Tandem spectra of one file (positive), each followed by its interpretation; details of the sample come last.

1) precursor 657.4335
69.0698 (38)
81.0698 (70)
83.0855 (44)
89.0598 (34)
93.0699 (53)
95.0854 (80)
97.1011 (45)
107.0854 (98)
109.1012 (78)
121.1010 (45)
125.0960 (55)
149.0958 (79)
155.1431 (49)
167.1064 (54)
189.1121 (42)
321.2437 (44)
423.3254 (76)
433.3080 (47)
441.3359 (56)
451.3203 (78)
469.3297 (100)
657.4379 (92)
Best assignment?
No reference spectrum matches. Ranked ion formulas (unconfirmed): C39H61O8+ (score 0.66, explains 91%). If right, neutral C39H60O8, [M+H]+. Assuming C39H61O8+: main product ions: 469.3297 C30H45O4+, 451.3203 C30H43O3+, 441.3359 C29H45O3+, 423.3254 C29H43O2+, 189.1121 C9H17O4+, 167.1064 C10H15O2+, 155.1431 C10H19O+, 149.0958 C10H13O+, 125.0960 C8H13O+, 121.1010 C9H13+, 109.1012 C8H13+, 107.0854 C8H11+, 97.1011 C7H13+, 95.0854 C7H11+, 93.0699 C7H9+, 83.0855 C6H11+, 81.0698 C6H9+, 69.0698 C5H9+. Retention 7.9 min.

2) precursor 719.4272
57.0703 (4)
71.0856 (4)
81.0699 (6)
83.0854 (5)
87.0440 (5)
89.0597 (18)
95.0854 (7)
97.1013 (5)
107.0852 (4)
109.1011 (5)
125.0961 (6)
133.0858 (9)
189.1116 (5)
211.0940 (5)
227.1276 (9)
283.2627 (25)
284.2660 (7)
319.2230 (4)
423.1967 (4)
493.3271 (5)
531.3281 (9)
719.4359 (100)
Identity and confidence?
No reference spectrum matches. No confident formula. Fragments with one fitting formula: 133.0858 C6H13O3+, 125.0961 C8H13O+, 109.1011 C8H13+, 107.0852 C8H11+, 97.1013 C7H13+, 95.0854 C7H11+, 89.0597 C4H9O2+, 87.0440 C4H7O2+, 83.0854 C6H11+, 81.0699 C6H9+, 71.0856 C5H11+, 57.0703 C4H9+. Often a marker: 133.0858 (polyethylene glycol unit), 89.0597 (polyethylene glycol unit); isomers are possible. Retention 7.9 min.

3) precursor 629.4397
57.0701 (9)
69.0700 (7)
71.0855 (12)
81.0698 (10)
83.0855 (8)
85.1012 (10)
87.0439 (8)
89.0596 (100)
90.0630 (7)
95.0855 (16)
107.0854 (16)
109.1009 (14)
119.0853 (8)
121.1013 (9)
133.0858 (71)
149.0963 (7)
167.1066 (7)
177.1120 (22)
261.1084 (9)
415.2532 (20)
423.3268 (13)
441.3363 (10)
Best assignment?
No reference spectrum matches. No confident formula. Fragments with one fitting formula: 167.1066 C10H15O2+, 149.0963 C10H13O+, 133.0858 C6H13O3+, 121.1013 C9H13+, 119.0853 C9H11+, 109.1009 C8H13+, 107.0854 C8H11+, 95.0855 C7H11+, 89.0596 C4H9O2+, 87.0439 C4H7O2+, 85.1012 C6H13+, 83.0855 C6H11+, 81.0698 C6H9+, 71.0855 C5H11+, 69.0700 C5H9+, 57.0701 C4H9+. Often a marker: 133.0858 (polyethylene glycol unit), 89.0596 (polyethylene glycol unit); isomers are possible. Retention 7.9 min.

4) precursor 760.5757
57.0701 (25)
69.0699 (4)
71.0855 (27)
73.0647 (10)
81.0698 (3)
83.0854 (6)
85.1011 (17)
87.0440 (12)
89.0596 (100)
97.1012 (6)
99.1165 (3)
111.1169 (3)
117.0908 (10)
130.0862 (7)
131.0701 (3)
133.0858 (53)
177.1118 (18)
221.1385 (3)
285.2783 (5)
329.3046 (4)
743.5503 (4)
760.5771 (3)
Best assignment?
[M+NH4]+ of C38H78O13; a weak lead is CCCCCCCCCCCCCCOCCOCCOCCOCCOCCOCCOCCOCCOCCOCCOCCOCCO or something close to it. Retention 7.9 min.
Possible structures for C38H78O13 [M+NH4]+ (probability): 0.52 CCCCCCCCCCCCCCOCCOCCOCCOCCOCCOCCOCCOCCOCCOCCOCCOCCO | 0.48 not listed
Fragment ions: 760.5771 = C38H82NO13+ precursor | 329.3046 = C20H41O3+ | 285.2783 = C18H37O2+ | 177.1118 = C8H17O4+ | 133.0858 = C6H13O3+ | 117.0908 = C6H13O2+ | 97.1012 = C7H13+ | 89.0596 = C4H9O2+ | 87.0440 = C4H7O2+ | 85.1011 = C6H13+ | 83.0854 = C6H11+ | 73.0647 = C4H9O+ | 71.0855 = C5H11+ | 57.0701 = C4H9+

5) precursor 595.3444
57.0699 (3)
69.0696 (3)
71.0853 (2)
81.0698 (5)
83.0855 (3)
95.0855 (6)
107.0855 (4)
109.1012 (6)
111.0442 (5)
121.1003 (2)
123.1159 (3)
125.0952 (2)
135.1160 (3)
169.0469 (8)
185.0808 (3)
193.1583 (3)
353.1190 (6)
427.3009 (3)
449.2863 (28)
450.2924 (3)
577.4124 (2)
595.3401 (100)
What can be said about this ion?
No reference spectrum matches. No confident formula. Mass differences fit C6H10O4 to 449.2863. Fragments with one fitting formula: 111.0442 C6H7O2+, 109.1012 C8H13+, 107.0855 C8H11+, 95.0855 C7H11+, 83.0855 C6H11+, 81.0698 C6H9+, 71.0853 C5H11+, 69.0696 C5H9+, 57.0699 C4H9+. Retention 7.9 min.

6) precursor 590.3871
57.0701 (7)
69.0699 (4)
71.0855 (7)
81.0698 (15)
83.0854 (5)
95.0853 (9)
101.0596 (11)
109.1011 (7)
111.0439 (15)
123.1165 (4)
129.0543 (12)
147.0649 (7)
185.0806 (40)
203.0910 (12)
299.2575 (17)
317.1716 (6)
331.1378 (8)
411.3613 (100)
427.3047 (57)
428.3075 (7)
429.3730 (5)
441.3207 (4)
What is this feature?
Ion formula probably C30H56NO10+. Retention 7.9 min.
Fragment ions: 429.3730 = C29H49O2+ | 427.3047 = C24H43O6+ | 411.3613 = C29H47O+ | 331.1378 = C15H23O8+ | 299.2575 = C18H35O3+ | 203.0910 = C9H15O5+ | 185.0806 = C9H13O4+ | 147.0649 = C6H11O4+ | 129.0543 = C6H9O3+ | 111.0439 = C6H7O2+ | 109.1011 = C8H13+ | 101.0596 = C5H9O2+ | 95.0853 = C7H11+ | 83.0854 = C6H11+ | 81.0698 = C6H9+ | 71.0855 = C5H11+ | 69.0699 = C5H9+ | 57.0701 = C4H9+

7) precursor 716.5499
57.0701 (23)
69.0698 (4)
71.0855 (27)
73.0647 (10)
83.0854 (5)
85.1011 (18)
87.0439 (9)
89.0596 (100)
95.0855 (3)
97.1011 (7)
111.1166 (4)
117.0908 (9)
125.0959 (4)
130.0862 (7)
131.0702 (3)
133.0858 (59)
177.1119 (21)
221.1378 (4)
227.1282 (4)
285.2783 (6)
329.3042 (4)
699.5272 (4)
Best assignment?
[M+NH4]+ of C36H74O12; a weak lead is CCCCCCCCCCCCCCOCCOCCOCCOCCOCCOCCOCCOCCOCCOCCOCCO or something close to it. Class: Organooxygen compounds. Retention 7.9 min.
Possible structures for C36H74O12 [M+NH4]+ (probability): 0.55 CCCCCCCCCCCCCCOCCOCCOCCOCCOCCOCCOCCOCCOCCOCCOCCO | 0.45 not listed
Fragment ions: 329.3042 = C20H41O3+ | 285.2783 = C18H37O2+ | 177.1119 = C8H17O4+ | 133.0858 = C6H13O3+ | 125.0959 = C8H13O+ | 117.0908 = C6H13O2+ | 97.1011 = C7H13+ | 89.0596 = C4H9O2+ | 87.0439 = C4H7O2+ | 85.1011 = C6H13+ | 83.0854 = C6H11+ | 73.0647 = C4H9O+ | 71.0855 = C5H11+ | 69.0698 = C5H9+ | 57.0701 = C4H9+

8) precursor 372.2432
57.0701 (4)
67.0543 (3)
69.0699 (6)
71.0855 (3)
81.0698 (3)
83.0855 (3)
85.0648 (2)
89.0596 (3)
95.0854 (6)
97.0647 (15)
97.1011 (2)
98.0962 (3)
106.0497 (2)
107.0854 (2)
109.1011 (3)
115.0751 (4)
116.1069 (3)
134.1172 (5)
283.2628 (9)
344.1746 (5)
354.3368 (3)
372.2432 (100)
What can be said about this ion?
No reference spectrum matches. No confident formula. Fragments with one fitting formula: 134.1172 C6H16NO2+, 116.1069 C6H14NO+, 115.0751 C6H11O2+, 109.1011 C8H13+, 107.0854 C8H11+, 106.0497 C3H8NO3+, 98.0962 C6H12N+, 97.1011 C7H13+, 97.0647 C6H9O+, 95.0854 C7H11+, 89.0596 C4H9O2+, 85.0648 C5H9O+, 83.0855 C6H11+, 81.0698 C6H9+, 71.0855 C5H11+, 69.0699 C5H9+, 67.0543 C5H7+, 57.0701 C4H9+. Often a marker: 89.0596 (polyethylene glycol unit); isomers are possible. Retention 7.9 min.

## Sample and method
Source given for the study: built environment
Acquired on: Q Exactive
Surface location: building_door_handle
Setting: research building
Material: metal surface swab
Method: C18 positive ESI Q Exactive Plus
Extract: 50% ethanol
Project: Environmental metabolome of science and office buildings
Keywords: built environment
Accession: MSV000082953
